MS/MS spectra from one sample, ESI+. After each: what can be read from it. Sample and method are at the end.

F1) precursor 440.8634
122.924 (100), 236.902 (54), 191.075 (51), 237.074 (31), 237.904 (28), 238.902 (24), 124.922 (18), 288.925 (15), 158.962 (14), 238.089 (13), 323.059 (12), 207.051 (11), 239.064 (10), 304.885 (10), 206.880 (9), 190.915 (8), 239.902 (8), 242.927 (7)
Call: Reads as inorganic or metal-containing ion. This scan alone may not settle the call. Retention time: 1.2 min.

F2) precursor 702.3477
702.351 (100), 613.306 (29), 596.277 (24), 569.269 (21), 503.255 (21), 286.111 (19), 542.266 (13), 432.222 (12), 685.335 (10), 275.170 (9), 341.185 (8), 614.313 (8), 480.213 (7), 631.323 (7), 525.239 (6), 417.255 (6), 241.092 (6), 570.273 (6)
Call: Formula: undetermined. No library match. Retention time: 2.9 min.

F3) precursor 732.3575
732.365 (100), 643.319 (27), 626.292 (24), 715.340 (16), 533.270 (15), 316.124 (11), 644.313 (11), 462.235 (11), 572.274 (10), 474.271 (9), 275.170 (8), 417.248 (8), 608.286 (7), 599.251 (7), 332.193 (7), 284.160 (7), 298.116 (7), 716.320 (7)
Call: Tentative formulas, best first: C38H54NO13+ (96% of fragment height). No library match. Retention time: 3.0 min.

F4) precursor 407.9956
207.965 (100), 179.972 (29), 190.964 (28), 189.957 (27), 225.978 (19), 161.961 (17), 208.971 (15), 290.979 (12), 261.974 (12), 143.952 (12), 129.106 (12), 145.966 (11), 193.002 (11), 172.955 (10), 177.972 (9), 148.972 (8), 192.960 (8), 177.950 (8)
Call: Tentative formulas, best first: C15H10N3O7S2+ (92% of fragment height). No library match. Retention time: 3.9 min.

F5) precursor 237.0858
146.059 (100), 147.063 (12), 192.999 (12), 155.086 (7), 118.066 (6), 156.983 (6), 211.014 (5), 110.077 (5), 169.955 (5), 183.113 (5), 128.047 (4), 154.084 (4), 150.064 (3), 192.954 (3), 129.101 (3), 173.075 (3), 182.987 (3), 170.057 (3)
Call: Tentative composition C11H13N2O4+. This scan alone may not settle the call. Retention time: 3.9 min.
Structure candidates for C11H12N2O4 [M+H]+, most likely first: 0.17 3-(3-hydroxy-2-oxo-2,3-dihydro-1H-indol-3-yl)-alanine, NC(CC1(O)C(=O)Nc2ccccc21)C(=O)O; 0.09 Formylkynurenine, NC(CC(=O)c1ccccc1NC=O)C(=O)O; 0.74 something else

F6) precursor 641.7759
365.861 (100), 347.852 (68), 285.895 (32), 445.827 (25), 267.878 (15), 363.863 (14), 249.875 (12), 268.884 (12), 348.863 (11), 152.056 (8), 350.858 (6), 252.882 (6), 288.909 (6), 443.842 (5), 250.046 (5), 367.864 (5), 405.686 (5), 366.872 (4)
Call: Reads as inorganic or metal-containing ion. Retention time: 4.3 min.

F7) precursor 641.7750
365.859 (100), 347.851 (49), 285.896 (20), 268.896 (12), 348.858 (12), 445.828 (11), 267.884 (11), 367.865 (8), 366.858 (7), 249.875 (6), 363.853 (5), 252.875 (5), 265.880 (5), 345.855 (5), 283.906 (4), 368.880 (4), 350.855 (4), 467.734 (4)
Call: Reads as inorganic or metal-containing ion. Retention time: 4.4 min.

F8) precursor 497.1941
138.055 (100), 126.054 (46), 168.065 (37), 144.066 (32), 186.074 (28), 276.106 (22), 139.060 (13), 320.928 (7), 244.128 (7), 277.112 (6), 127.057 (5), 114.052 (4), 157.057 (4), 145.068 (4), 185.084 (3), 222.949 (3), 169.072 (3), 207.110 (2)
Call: Assigned ions: 168.065 C8H10NO3+, 144.066 C6H10NO3+, 138.055 C7H8NO2+, 126.054 C6H8NO2+. [M+H]+ of C19H32N2O13; probably (NAG)(NAM)-None, CC(=O)NC1C(OC2C(CO)OC(O)C(NC(C)=O)C2OC(C)C(=O)O)OC(CO)C(O)C1O or a near isomer. Likely class: Organooxygen compounds. Retention time: 4.8 min.
Structure candidates for C19H32N2O13 [M+H]+, most likely first: 0.11 (NAG)(NAM)-None, CC(=O)NC1C(OC2C(CO)OC(O)C(NC(C)=O)C2OC(C)C(=O)O)OC(CO)C(O)C1O; 0.11 beta-MurNAc-(1->4)-GlcpNAc, CC(=O)NC1C(O)OC(CO)C(OC2OC(CO)C(O)C(OC(C)C(=O)O)C2NC(C)=O)C1O; 0.78 something else

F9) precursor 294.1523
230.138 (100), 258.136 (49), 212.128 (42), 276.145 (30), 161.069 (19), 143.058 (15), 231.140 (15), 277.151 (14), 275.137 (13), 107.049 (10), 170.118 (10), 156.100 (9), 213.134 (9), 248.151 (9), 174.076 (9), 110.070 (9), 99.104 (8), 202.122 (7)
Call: Precursor loses CH2O2 + H2O to 230.138. C12H24NO7+; most likely C12H23NO7 as [M+H]+. No structure assigned. This scan alone may not settle the call. Retention time: 5.8 min.

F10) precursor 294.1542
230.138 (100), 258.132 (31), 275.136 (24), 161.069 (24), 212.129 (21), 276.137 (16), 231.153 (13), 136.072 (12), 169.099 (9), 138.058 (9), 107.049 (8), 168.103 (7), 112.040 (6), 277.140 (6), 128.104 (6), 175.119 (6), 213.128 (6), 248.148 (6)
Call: Precursor loses 2 H2O to 258.132, CH2O2 + H2O to 230.138. Fragments: 258.132 C12H20NO5+, 230.138 C11H20NO4+, 212.129 C11H18NO3+. C12H24NO7+; most likely C12H23NO7 as [M+H]+. No structure assigned. Retention time: 5.9 min.

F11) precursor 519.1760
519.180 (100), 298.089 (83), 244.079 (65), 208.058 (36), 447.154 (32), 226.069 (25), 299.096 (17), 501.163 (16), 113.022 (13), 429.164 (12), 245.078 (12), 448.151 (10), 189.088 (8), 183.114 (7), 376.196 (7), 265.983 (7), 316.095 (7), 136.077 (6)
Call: Precursor loses H2O to 501.163. Tentative formulas, best first: C28H27N2O8+ (100% of fragment height). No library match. Retention time: 6.0 min.

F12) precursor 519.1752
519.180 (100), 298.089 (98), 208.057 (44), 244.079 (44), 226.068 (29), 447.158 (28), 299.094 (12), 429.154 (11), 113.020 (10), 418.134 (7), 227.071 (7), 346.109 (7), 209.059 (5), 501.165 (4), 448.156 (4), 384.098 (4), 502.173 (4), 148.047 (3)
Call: Tentative formulas, best first: C26H28N2NaO8+ (100% of fragment height); C28H27N2O8+ (95% of fragment height). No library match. Retention time: 6.3 min.

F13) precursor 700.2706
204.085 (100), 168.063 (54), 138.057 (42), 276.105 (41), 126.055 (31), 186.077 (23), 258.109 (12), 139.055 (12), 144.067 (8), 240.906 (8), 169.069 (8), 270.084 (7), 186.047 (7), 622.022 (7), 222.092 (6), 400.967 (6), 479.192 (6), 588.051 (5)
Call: Peaks explained: 204.085 C8H14NO5+, 138.057 C7H8NO2+. Tentatively CC(=O)NC1C(O)OC(CO)C(OC2OC(CO)C(OC3OC(CO)C(O)C(O)C3NC(C)=O)C(OC(C)C(=O)O)C2NC(C)=O)C1O or a related isomer (C27H45N3O18, [M+H]+). Likely class: Organooxygen compounds. Retention time: 6.4 min.
Structure candidates for C27H45N3O18 [M+H]+, most likely first: 0.41 CC(=O)NC1C(O)OC(CO)C(OC2OC(CO)C(OC3OC(CO)C(O)C(O)C3NC(C)=O)C(OC(C)C(=O)O)C2NC(C)=O)C1O; 0.59 something else

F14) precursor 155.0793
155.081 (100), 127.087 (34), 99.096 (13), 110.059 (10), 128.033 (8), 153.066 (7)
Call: Precursor loses CH3NO to 110.059. Fragments: 127.087 C6H11N2O+, 110.059 C6H8NO+. C7H11N2O2+; most likely C7H10N2O2 as [M+H]+. No structure assigned. Retention time: 6.5 min.
Structure candidates for C7H10N2O2 [M+H]+, most likely first: 0.10 Cyclo-prolylglycine, O=C1NCC(=O)N2CCCC12; 0.90 something else

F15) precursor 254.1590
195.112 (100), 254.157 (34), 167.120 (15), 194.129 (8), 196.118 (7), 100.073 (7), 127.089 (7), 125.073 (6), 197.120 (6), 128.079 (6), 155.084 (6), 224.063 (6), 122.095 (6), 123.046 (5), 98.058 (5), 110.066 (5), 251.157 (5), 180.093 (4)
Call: C11H20N5O2+; most likely C11H19N5O2 as [M+H]+. No structure assigned. This scan alone may not settle the call. Retention time: 6.8 min.
Structure candidates for C11H19N5O2 [M+H]+, most likely first: 0.36 Verpacamide A, NC(N)=NCCCC1NC(=O)C2CCCN2C1=O; 0.64 something else

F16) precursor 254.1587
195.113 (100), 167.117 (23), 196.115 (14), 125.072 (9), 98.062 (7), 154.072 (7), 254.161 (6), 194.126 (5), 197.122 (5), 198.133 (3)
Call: Tentative composition C11H20N5O2+. This scan alone may not settle the call. Retention time: 7.4 min.
Structure candidates for C11H19N5O2 [M+H]+, most likely first: 0.28 Verpacamide A, NC(N)=NCCCC1NC(=O)C2CCCN2C1=O; 0.72 something else

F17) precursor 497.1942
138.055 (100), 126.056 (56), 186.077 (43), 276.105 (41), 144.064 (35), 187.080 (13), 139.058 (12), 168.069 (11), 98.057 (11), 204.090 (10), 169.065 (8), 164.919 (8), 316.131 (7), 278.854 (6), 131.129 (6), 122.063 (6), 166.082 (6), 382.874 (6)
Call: [M+H]+ of C19H32N2O13; probably (NAG)(NAM)-None, CC(=O)NC1C(OC2C(CO)OC(O)C(NC(C)=O)C2OC(C)C(=O)O)OC(CO)C(O)C1O or a near isomer. Likely class: Organooxygen compounds. Retention time: 7.7 min.
Structure candidates for C19H32N2O13 [M+H]+, most likely first: 0.11 (NAG)(NAM)-None, CC(=O)NC1C(OC2C(CO)OC(O)C(NC(C)=O)C2OC(C)C(=O)O)OC(CO)C(O)C1O; 0.11 beta-MurNAc-(1->4)-GlcpNAc, CC(=O)NC1C(O)OC(CO)C(OC2OC(CO)C(O)C(OC(C)C(=O)O)C2NC(C)=O)C1O; 0.78 something else

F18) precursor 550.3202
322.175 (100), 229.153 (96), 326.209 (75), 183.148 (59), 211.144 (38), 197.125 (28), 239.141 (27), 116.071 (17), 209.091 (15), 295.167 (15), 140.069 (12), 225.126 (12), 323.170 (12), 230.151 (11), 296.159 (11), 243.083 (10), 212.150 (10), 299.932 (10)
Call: C27H44N5O7+; most likely C27H43N5O7 as [M+H]+. No structure assigned. This scan alone may not settle the call. Retention time: 9.6 min.

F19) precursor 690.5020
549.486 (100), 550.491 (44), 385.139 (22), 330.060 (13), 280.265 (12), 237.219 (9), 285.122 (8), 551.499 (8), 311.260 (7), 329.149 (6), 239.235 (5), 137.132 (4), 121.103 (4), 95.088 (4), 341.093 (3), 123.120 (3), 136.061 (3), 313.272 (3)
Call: Precursor loses C2H8NO4P to 549.486. Fragment formulas: 311.260 C19H35O3+, 285.122 C14H22O4P+, 280.265 C18H34NO+, 239.235 C16H31O+, 237.219 C16H29O+. C37H73NO8P+; most likely C37H72NO8P as [M+H]+. No structure assigned. Likely class: Glycerophospholipids. Retention time: 10.0 min.

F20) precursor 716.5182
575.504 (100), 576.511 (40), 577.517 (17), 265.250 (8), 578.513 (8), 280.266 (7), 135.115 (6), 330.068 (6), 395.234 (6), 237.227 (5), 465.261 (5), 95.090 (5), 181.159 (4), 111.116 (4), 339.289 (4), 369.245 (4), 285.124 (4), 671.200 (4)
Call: Precursor loses C2H8NO4P to 575.504. Assigned ions: 576.511 C33H71NO4P+, 575.504 C37H67O4+. C39H75NO8P+; most likely C39H74NO8P as [M+H]+. No structure assigned. Likely class: Glycerophospholipids. Retention time: 10.2 min.

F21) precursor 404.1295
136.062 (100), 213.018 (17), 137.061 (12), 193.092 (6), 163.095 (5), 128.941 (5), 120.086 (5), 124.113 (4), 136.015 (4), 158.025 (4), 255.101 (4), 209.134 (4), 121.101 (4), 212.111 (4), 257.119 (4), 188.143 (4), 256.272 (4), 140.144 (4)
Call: Tentative formulas, best first: C19H22N3O5S+ (92% of fragment height). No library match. Retention time: 10.2 min.

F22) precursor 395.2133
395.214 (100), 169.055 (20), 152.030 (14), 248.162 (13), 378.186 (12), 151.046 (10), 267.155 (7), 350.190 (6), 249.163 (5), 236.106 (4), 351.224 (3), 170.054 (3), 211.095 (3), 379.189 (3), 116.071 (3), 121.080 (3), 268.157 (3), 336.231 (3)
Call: Precursor loses NH3 to 378.186, CO2 to 351.224, CH3NO to 350.190. By mass alone: 116.071 C5H10NO2+. Tentative formulas, best first: C19H31N4O3S+ (97% of fragment height). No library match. Retention time: 10.3 min.

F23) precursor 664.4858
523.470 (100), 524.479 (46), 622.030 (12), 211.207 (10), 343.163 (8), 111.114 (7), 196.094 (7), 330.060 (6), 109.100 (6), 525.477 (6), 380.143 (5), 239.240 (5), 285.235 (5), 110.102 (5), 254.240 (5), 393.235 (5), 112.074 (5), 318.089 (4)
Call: Precursor loses C2H8NO4P to 523.470. Fragment formulas: 523.470 C33H63O4+, 211.207 C14H27O+, 112.074 C6H10NO+, 109.100 C8H13+. Tentative composition C35H71NO8P+. Likely class: Glycerophospholipids. Retention time: 10.3 min.

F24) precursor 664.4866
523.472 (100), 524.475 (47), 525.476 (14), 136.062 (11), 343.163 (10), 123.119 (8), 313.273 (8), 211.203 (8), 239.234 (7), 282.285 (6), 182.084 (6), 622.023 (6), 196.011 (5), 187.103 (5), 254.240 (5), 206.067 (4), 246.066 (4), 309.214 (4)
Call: Precursor loses C2H8NO4P to 523.472. Assigned ions: 523.472 C33H63O4+, 313.273 C19H37O3+, 239.234 C16H31O+, 136.062 C4H10NO4+. C35H71NO8P+; most likely C35H70NO8P as [M+H]+. No structure assigned. Likely class: Glycerophospholipids. Retention time: 10.3 min.

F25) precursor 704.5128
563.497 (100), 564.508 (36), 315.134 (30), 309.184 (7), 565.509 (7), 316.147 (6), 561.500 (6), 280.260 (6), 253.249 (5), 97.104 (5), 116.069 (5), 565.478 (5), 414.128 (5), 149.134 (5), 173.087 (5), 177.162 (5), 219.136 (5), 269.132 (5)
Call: Precursor loses C2H8NO4P to 563.497. By mass alone: 116.069 C5H10NO2+. Formula: undetermined. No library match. Retention time: 10.8 min.

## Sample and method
Species named by the depositors: Colostethus panamansis
MS platform: maXis
Sample: medium: R2A broth; extract: ethyl acetate; setting: ventral skin
Dataset: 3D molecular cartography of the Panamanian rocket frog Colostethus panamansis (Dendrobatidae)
